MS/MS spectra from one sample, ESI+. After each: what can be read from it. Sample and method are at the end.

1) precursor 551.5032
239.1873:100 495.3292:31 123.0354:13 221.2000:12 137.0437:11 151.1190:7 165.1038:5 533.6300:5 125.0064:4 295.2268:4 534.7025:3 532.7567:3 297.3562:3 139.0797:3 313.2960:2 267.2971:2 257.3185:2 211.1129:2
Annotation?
Tentative composition C35H67O4+. A better scan would help confirm this. Some main peaks are unassigned, so the spectrum may be mixed. RT = 61.0 min

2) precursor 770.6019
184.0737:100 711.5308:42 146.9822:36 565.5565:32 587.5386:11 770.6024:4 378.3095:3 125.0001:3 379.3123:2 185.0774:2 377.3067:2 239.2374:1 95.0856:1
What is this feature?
Tentative composition C42H86NNaO7P+. Confidence 0.81. RT = 60.8 min.
Fragment ions: m/z 146.9822 C2H5NaO4P+ | m/z 565.5565 C37H73O3+ | m/z 711.5308 C39H77NaO7P+ | m/z 770.6024 C42H86NNaO7P+ precursor

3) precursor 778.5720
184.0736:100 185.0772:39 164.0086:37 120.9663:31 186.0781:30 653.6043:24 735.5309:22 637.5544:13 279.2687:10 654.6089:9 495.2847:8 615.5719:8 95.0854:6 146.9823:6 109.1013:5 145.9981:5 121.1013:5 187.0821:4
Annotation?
Tentative composition C43H82NNaO7P+. Likely class: Glycerophospholipids. Confidence 0.70. RT = 60.9 min.
Fragment ions: m/z 95.0854 C7H11+ | m/z 109.1013 C8H13+ | m/z 121.1013 C9H13+ | m/z 145.9981 C2H6NNaO3P+ | m/z 146.9823 C2H5NaO4P+ | m/z 164.0086 C2H8NNaO4P+ | m/z 279.2687 C19H35O+ | m/z 495.2847 C25H45NaO6P+ | m/z 735.5309 C41H77NaO7P+

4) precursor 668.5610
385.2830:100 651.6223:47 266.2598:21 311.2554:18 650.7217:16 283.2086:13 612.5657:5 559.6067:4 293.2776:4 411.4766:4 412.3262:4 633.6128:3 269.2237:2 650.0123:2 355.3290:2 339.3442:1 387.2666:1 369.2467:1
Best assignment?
Tentative composition C43H74NO4+. A better scan would help confirm this. Some main peaks are unassigned, so the spectrum may be mixed. RT = 61.0 min

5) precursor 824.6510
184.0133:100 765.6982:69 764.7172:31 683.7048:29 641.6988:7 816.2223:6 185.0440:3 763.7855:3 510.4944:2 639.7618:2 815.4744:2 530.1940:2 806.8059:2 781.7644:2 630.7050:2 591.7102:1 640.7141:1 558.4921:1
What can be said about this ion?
Tentative composition C48H91NO7P+. RT = 60.9 min

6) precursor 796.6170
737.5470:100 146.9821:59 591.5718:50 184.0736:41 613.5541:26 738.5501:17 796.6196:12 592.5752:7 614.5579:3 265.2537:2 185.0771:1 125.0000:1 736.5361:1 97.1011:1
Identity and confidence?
Tentative composition C44H88NNaO7P+. Confidence 0.80. RT = 60.7 min.
Fragment ions: m/z 146.9821 C2H5NaO4P+ | m/z 737.5470 C41H79NaO7P+ | m/z 796.6196 C44H88NNaO7P+ precursor

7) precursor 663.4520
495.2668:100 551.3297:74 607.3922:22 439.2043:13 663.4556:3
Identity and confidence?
Likely Tris(2,4-di-tert-butylphenyl)phosphate, CC(C)(C)c1ccc(OP(=O)(Oc2ccc(C(C)(C)C)cc2C(C)(C)C)Oc2ccc(C(C)(C)C)cc2C(C)(C)C)c(C(C)(C)C)c1 or a close isomer (C42H63O4P, [M+H]+). Confidence 0.75. RT = 60.7 min.
Chance of each structure for C42H63O4P [M+H]+: Tris(2,4-di-tert-butylphenyl)phosphate, CC(C)(C)c1ccc(OP(=O)(Oc2ccc(C(C)(C)C)cc2C(C)(C)C)Oc2ccc(C(C)(C)C)cc2C(C)(C)C)c(C(C)(C)C)c1 (40%) | tris(3,5-ditert-butylphenyl) phosphate, CC(C)(C)c1cc(OP(=O)(Oc2cc(C(C)(C)C)cc(C(C)(C)C)c2)Oc2cc(C(C)(C)C)cc(C(C)(C)C)c2)cc(C(C)(C)C)c1 (4%) | something else (56%)
Fragment ions: m/z 439.2043 C26H32O4P+ | m/z 495.2668 C30H40O4P+ | m/z 551.3297 C34H48O4P+ | m/z 607.3922 C38H56O4P+ | m/z 663.4556 C42H64O4P+ precursor

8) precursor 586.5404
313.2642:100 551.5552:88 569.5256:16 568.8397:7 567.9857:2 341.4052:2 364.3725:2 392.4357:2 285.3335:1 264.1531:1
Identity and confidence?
Tentative composition C35H72NO5+. A better scan would help confirm this. RT = 61.0 min

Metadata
Sample origin: Homo sapiens
MS platform: LTQ Orbitrap Velos
Preparation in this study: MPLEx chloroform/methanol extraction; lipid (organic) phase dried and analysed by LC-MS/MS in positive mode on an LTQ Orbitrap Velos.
Time: 24 hours
Method: lipidomics, positive mode
Material: Calu-3 2B4 cells
Treatment: MERS-CoV delta35 mutant infection
Project: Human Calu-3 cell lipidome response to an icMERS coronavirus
